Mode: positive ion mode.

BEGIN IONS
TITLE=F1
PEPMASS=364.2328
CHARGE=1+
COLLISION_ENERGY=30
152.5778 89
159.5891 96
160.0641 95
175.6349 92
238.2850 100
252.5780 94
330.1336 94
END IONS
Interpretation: Tentative composition C17H34NO7+. This ion alone may not settle the call. Much of the strong signal is not assigned to this ion. Observed at 1194 s.

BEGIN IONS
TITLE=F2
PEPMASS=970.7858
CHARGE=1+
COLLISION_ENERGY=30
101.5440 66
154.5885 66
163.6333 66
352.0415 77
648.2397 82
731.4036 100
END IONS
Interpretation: Tentative composition C63H104NO6+. A better scan would help confirm this. Much of the strong signal is not assigned to this ion. Observed at 1197 s.

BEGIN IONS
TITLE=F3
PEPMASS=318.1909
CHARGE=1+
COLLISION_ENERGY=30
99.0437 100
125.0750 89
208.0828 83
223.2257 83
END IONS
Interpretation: Tentative composition C15H28NO6+. A better scan would help confirm this. Observed at 1194 s.

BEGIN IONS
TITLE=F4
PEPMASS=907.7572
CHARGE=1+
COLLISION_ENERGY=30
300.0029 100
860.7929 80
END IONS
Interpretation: Tentative composition C58H100NO6+. What was isolated is the M+1 isotope of that ion. Observed at 1196 s.

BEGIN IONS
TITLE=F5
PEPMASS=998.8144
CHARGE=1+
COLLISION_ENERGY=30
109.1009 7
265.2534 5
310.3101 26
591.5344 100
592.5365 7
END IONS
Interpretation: C58H113NO9P+; most likely C58H112NO9P as [M+H]+. No structure assigned. Estimated probability 0.95. Observed at 1197 s.
Annotated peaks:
  m/z 109.1009 C8H13+
  m/z 310.3101 C20H40NO+
  m/z 591.5344 C38H71O4+
Chance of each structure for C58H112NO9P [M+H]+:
  CCCCCCCCC=CCCCCCCCC(=O)OC(COC(=O)CCCCCCCCCCCCCCCC)COP(=O)(O)OCCNC(=O)CCCCCCCCCCCCCCCCC: 11%
  CCCCCCCCC=CCCCCCCCC(=O)OCC(COP(=O)(O)OCCNC(=O)CCCCCCCCCCCCCCCCC)OC(=O)CCCCCCCCCCCCCCCC: 8%
  something else: 81%

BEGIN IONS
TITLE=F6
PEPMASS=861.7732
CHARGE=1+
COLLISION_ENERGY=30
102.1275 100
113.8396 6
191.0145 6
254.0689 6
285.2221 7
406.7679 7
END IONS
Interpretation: Tentative composition C54H102NO6+. What was isolated is the M+1 isotope of that ion. Estimated probability 0.81. Observed at 1195 s.

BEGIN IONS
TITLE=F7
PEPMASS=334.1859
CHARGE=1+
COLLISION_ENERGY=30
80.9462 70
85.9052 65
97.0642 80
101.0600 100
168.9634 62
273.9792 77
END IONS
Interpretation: Tentative composition C15H28NO7+. A better scan would help confirm this. Much of the strong signal is not assigned to this ion. Observed at 1196 s.

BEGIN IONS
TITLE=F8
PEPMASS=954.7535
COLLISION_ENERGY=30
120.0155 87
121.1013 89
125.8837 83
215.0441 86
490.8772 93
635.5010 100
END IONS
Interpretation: Ion formula C62H100NO6+; adduct and structure open. A better scan would help confirm this. Observed at 1198 s.

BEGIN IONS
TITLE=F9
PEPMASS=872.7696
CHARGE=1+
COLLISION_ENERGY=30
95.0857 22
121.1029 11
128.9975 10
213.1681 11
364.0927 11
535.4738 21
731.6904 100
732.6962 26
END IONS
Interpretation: Tentative composition C55H102NO6+. Observed at 1197 s.
Annotated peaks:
  m/z 95.0857 C7H11+
  m/z 731.6904 C48H91O4+

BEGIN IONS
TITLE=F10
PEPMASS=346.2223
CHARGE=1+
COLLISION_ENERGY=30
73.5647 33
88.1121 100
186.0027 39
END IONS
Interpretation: Tentative composition C17H32NO6+. A better scan would help confirm this. Estimated probability 0.88. Observed at 1198 s.
Annotated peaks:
  m/z 88.1121 C5H14N+
Chance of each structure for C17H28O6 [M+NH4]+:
  CCCCCCCCCCC(C(=O)O)C1(C(=O)O)CCC(=O)O1: 21%
  something else: 79%

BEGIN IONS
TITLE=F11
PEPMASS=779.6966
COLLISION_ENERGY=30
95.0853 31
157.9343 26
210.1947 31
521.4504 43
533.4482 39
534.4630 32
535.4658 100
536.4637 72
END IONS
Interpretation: Tentative composition C48H92NO6+. What was isolated is the M+1 isotope of that ion. Observed at 1197 s.

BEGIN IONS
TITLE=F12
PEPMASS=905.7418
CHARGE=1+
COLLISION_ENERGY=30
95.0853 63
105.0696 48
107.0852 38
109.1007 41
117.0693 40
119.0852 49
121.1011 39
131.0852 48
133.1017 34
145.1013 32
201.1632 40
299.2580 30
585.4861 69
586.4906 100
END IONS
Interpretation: Ion formula C58H98NO6+; adduct and structure open. Likely class: Glycerolipids. What was isolated is the M+1 isotope of that ion. Estimated probability 0.98. Observed at 1199 s.

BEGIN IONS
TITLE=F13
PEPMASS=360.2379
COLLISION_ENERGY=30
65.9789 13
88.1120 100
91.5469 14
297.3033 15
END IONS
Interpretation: Tentative composition C18H34NO6+. Estimated probability 0.54. Observed at 1196 s.
Annotated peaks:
  m/z 88.1120 C5H14N+

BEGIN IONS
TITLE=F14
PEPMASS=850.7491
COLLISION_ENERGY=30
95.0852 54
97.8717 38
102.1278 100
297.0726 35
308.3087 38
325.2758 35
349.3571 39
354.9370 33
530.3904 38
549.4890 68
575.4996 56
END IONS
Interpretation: Ion formula C52H100NO7+; adduct and structure open. A better scan would help confirm this. Observed at 1198 s.

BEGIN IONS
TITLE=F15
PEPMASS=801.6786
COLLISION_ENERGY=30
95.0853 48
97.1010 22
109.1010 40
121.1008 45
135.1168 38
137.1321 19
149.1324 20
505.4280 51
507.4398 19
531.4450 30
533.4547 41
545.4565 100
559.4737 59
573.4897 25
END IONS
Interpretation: Tentative composition C50H90NO6+. Observed at 1196 s.

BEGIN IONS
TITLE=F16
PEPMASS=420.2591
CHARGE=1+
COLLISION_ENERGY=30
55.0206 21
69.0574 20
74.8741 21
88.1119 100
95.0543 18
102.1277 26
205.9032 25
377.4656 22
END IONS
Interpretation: Tentative composition C20H38NO8+. A better scan would help confirm this. Estimated probability 0.88. Observed at 1198 s.
Annotated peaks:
  m/z 88.1119 C5H14N+
  m/z 102.1277 C6H16N+

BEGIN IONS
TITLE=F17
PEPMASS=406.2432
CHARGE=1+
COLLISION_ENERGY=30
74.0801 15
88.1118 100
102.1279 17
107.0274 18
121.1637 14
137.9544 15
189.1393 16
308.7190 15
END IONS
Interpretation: Low-mass fragments fit 102.1279 C6H16N+, 88.1118 C5H14N+. Tentative formulas, best first: C19H36NO8+ (score 0.46, explains 37%). The spectrum may be mixed. Observed at 1197 s.

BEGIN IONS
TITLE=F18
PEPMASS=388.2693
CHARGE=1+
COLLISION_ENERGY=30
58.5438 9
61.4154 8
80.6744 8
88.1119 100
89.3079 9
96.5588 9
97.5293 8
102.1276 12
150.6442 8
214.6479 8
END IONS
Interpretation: Tentative composition C20H38NO6+. A better scan would help confirm this. Estimated probability 0.77. Observed at 1196 s.
Annotated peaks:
  m/z 88.1119 C5H14N+
  m/z 102.1276 C6H16N+

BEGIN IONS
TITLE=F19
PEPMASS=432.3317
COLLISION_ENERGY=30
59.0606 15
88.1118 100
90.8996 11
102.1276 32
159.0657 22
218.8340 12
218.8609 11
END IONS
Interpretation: Tentative composition C23H46NO6+. The call may need more than this one scan. Estimated probability 0.64. The spectrum may be mixed. Observed at 1195 s.
Annotated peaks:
  m/z 159.0657 C7H11O4+

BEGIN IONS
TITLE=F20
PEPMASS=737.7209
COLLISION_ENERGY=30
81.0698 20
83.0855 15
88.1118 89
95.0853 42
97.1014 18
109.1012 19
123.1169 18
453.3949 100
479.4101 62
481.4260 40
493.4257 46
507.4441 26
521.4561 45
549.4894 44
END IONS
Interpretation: Tentative composition C47H94NO4+. What was isolated is the M+1 isotope of that ion. Observed at 1199 s.

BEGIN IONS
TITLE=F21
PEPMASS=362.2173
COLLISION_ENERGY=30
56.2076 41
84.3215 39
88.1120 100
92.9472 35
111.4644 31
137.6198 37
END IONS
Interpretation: Tentative composition C17H32NO7+. A better scan would help confirm this. Much of the strong signal is not assigned to this ion. Observed at 1194 s.

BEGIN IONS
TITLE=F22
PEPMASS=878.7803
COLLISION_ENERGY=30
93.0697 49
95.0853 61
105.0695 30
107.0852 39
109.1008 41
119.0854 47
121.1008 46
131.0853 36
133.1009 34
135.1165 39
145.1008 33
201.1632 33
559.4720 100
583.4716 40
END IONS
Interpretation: Low-mass fragments fit 145.1008 C11H13+, 135.1165 C10H15+, 133.1009 C10H13+, 131.0853 C10H11+, 121.1008 C9H13+, 119.0854 C9H11+, 109.1008 C8H13+, 107.0852 C8H11+, 105.0695 C8H9+, 95.0853 C7H11+, 93.0697 C7H9+. The spectrum may be mixed. Observed at 1194 s.

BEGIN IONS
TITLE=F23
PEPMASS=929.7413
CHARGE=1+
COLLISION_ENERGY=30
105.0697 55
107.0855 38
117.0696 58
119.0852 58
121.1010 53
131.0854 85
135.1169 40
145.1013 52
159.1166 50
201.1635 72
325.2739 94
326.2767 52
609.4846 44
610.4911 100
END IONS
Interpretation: Ion formula C60H98NO6+; adduct and structure open. What was isolated is the M+1 isotope of that ion. Estimated probability 0.91. Observed at 1195 s.

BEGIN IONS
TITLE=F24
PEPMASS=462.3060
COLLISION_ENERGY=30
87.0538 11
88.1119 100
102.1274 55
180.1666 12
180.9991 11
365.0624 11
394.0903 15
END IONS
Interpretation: Low-mass fragments fit 102.1274 C6H16N+, 88.1119 C5H14N+. Tentative formulas, best first: C23H44NO8+ (score 0.39, explains 50%). Observed at 1197 s.

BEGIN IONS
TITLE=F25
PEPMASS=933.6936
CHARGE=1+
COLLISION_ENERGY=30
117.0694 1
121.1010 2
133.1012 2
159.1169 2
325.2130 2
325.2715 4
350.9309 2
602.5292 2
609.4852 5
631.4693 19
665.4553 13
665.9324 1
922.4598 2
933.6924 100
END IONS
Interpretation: Tentative composition C60H94NaO6+. Observed at 1199 s.
Annotated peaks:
  m/z 117.0694 C9H9+
  m/z 121.1010 C9H13+
  m/z 133.1012 C10H13+
  m/z 159.1169 C12H15+
  m/z 325.2130 C20H30NaO2+
  m/z 325.2715 C18H38NaO3+
  m/z 665.4553 C45H61O4+
  m/z 933.6924 C60H94NaO6+ (precursor)

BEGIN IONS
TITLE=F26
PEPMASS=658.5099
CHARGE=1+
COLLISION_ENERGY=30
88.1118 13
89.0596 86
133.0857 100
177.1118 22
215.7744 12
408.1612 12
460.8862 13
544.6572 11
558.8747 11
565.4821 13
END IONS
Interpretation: Tentative composition C33H72NO11+. Estimated probability 0.63. Observed at 1197 s.
Annotated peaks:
  m/z 89.0596 C4H9O2+
  m/z 133.0857 C6H13O3+
  m/z 177.1118 C8H17O4+
Chance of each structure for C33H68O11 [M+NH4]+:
  C13-Alcohol-10-ethoxylate, CCCCCCCCCCCCCOCCOCCOCCOCCOCCOCCOCCOCCOCCOCCO: 16%
  something else: 84%

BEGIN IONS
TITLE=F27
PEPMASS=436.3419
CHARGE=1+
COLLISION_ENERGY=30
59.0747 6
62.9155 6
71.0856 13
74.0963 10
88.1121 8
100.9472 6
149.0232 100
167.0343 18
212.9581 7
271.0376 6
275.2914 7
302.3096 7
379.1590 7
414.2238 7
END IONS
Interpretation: C26H46NO4+; most likely C26H42O4 as [M+NH4]+. No structure assigned. Estimated probability 0.89. Observed at 1199 s.
Annotated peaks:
  m/z 71.0856 C5H11+
  m/z 149.0232 C8H5O3+
  m/z 167.0343 C8H7O4+
Chance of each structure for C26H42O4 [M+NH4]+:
  Dinonyl phthalate, CCCCCCCCCOC(=O)c1ccccc1C(=O)OCCCCCCCCC: 11%
  Octyl decyl phthalate, CCCCCCCCCCOC(=O)c1ccccc1C(=O)OCCCCCCCC: 5%
  1-O-heptyl 2-O-undecyl benzene-1,2-dicarboxylate, CCCCCCCCCCCOC(=O)c1ccccc1C(=O)OCCCCCCC: 4%
  bis(2-ethylheptyl) benzene-1,2-dicarboxylate, CCCCCC(CC)COC(=O)c1ccccc1C(=O)OCC(CC)CCCCC: 3%
  something else: 77%

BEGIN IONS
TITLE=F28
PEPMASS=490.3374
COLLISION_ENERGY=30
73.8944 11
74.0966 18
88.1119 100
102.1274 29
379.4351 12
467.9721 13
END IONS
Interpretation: Tentative formulas, best first: C25H48NO8+ (score 0.70, explains 65%). Under C25H48NO8+: fragments: 102.1274 C6H16N+, 88.1119 C5H14N+, 74.0966 C4H12N+. Observed at 1196 s.

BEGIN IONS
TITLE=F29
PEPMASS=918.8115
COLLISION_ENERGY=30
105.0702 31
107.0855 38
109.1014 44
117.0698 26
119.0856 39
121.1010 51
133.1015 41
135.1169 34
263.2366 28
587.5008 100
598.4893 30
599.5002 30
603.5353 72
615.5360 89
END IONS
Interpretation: C57H108NO7+; most likely C57H104O7 as [M+NH4]+. No structure assigned. Estimated probability 0.91. The spectrum may be mixed. Observed at 1194 s.
Annotated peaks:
  m/z 105.0702 C8H9+
  m/z 107.0855 C8H11+
  m/z 109.1014 C8H13+
  m/z 117.0698 C9H9+
  m/z 119.0856 C9H11+
  m/z 121.1010 C9H13+
  m/z 133.1015 C10H13+
  m/z 135.1169 C10H15+
  m/z 263.2366 C18H31O+
  m/z 587.5008 C38H67O4+
  m/z 603.5353 C39H71O4+

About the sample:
Species: Caenorhabditis elegans
Mass spectrometer: Thermo Orbitrap ID-X Tribrid
Sample metadata: material: whole worms (day 1 adults); method: positive mode lipidomics, C18; medium: NGM plates with OP50, 51 mM NaCl; time: day 1 adult; genotype: osm-8(dr170) ptr-23(dr180) double mutant; chromatography: Reversed phase; Thermo Accucore Vanquish C18+ UHPLC (100 x 2.1mm, 1.5um)
Data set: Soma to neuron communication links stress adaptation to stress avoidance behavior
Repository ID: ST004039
